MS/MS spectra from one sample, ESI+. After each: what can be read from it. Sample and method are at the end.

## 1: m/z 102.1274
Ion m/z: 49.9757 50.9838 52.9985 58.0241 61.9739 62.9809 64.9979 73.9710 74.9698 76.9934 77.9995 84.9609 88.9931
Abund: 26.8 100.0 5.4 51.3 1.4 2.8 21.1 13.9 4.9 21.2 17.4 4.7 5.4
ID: Ion formula probably C6H16N+. Some main peaks are unassigned, so the spectrum may be mixed. Observed at 203 s.

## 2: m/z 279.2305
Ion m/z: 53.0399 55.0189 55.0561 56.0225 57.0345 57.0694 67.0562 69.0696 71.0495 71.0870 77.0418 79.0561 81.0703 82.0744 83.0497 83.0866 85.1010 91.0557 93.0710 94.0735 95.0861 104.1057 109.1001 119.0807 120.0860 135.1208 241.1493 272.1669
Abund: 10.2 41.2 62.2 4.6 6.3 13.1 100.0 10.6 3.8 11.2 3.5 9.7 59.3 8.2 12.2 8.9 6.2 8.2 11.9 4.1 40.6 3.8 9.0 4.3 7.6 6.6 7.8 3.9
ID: Ion formula C18H31O2+; adduct and structure open. Observed at 209 s.
Annotated peaks: m/z 53.0399 C4H5+; m/z 55.0189 C3H3O+; m/z 57.0345 C3H5O+; m/z 57.0694 C4H9+; m/z 69.0696 C5H9+; m/z 81.0703 C6H9+; m/z 83.0497 C5H7O+; m/z 83.0866 C6H11+; m/z 85.1010 C6H13+; m/z 93.0710 C7H9+; m/z 95.0861 C7H11+; m/z 109.1001 C8H13+

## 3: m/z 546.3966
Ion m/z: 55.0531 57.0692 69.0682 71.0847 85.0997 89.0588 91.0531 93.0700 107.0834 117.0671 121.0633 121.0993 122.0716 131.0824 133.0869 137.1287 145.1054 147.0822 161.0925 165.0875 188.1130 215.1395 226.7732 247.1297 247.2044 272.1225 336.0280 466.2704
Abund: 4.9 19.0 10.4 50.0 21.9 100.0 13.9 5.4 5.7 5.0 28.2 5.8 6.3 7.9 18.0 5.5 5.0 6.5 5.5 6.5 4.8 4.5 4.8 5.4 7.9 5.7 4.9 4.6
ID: [M+NH4]+ of C29H52O8; a weak lead is CCCCCCCCCc1ccc(OCCOCCOCCOCCOCCOCCOCCO)cc1 or something close to it. Observed at 210 s.
Annotated peaks: m/z 55.0531 C4H7+; m/z 57.0692 C4H9+; m/z 71.0847 C5H11+; m/z 85.0997 C6H13+; m/z 91.0531 C7H7+; m/z 93.0700 C7H9+; m/z 121.0633 C8H9O+; m/z 247.2044 C17H27O+
Possible structures for C29H52O8 [M+NH4]+ (probability): CCCCCCCCCc1ccc(OCCOCCOCCOCCOCCOCCOCCO)cc1 (40%); CCCCCCC(C)(C)c1ccc(OCCOCCOCCOCCOCCOCCOCCO)cc1 (4%); not listed (56%)

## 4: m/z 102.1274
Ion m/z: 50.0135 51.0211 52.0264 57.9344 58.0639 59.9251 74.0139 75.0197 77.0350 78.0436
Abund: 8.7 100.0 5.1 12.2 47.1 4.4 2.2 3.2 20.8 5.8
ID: Ion formula C6H16N+; adduct and structure open. This scan alone may not settle the call. Some main peaks are unassigned, so the spectrum may be mixed. Observed at 226 s.

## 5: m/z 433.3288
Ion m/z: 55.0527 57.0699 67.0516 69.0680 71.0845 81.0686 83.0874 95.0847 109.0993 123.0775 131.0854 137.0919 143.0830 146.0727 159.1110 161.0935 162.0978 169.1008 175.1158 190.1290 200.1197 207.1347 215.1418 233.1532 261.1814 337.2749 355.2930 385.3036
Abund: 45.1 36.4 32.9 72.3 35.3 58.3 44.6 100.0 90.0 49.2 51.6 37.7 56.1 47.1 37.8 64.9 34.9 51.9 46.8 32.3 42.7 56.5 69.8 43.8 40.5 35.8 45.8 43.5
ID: Ion formula probably C27H45O4+. Some main peaks are unassigned, so the spectrum may be mixed. Observed at 228 s.

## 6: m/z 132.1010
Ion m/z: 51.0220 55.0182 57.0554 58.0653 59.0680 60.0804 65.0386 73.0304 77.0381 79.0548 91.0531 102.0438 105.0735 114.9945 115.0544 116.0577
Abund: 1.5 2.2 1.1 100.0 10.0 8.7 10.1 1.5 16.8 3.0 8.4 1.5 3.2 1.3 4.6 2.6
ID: C6H14NO2+; most likely C6H13NO2 as [M+H]+. No structure assigned. Observed at 232 s.
Annotated peaks: m/z 58.0653 C3H8N+; m/z 60.0804 C3H10N+; m/z 65.0386 C5H5+
Possible structures (probability): Alanine betaine, CC(C(=O)[O-])[N+](C)(C)C as [M+H]+ (32%); (2-methoxy-2-oxoethyl)-trimethylazanium, COC(=O)C[N+](C)(C)C as [M]+ (7%); Beta-alanine betaine, C[N+](C)(C)CCC(=O)[O-] as [M+H]+ (4%); (3-hydroxy-2-oxopropyl)-trimethylazanium, C[N+](C)(C)CC(=O)CO as [M]+ (4%); not listed (53%)

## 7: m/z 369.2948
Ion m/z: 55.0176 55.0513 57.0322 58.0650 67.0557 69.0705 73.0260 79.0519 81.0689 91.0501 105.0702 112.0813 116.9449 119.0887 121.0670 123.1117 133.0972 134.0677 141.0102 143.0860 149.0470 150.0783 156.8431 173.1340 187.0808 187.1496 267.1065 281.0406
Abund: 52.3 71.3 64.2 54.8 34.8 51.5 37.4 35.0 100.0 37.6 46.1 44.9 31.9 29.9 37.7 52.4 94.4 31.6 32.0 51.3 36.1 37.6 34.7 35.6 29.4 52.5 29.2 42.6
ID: Fragments with one fitting formula: 143.0860 C11H11+, 105.0702 C8H9+, 69.0705 C5H9+, 58.0650 C3H8N+, 57.0322 C3H5O+, 55.0176 C3H3O+. Observed at 234 s.

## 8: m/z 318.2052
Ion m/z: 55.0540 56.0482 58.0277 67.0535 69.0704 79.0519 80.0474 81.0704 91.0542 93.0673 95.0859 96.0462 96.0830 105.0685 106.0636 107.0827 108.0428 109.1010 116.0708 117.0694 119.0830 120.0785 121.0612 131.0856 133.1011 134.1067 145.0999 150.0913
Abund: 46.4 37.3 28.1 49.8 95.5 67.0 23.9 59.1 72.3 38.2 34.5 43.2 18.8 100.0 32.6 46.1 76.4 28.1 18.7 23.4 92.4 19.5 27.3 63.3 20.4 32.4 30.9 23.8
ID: Ion formula probably C19H28NO3+. Observed at 235 s.
Annotated peaks: m/z 55.0540 C4H7+; m/z 56.0482 C3H6N+; m/z 58.0277 C2H4NO+; m/z 67.0535 C5H7+; m/z 69.0704 C5H9+; m/z 81.0704 C6H9+; m/z 91.0542 C7H7+; m/z 95.0859 C7H11+; m/z 105.0685 C8H9+; m/z 106.0636 C7H8N+; m/z 108.0428 C6H6NO+; m/z 109.1010 C8H13+; m/z 116.0708 C5H10NO2+; m/z 117.0694 C9H9+; m/z 131.0856 C10H11+; m/z 133.1011 C10H13+; m/z 145.0999 C11H13+; m/z 150.0913 C9H12NO+

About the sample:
Study organism: Marine sponges, algae and tunicates
Study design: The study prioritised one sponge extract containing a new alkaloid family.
Method: UPLC-QTOF MS/MS, Agilent 6545
Material: marine sponge n-BuOH extract
Extract: n-BuOH partition of EtOH extract
Title: Marine Specimens Lab
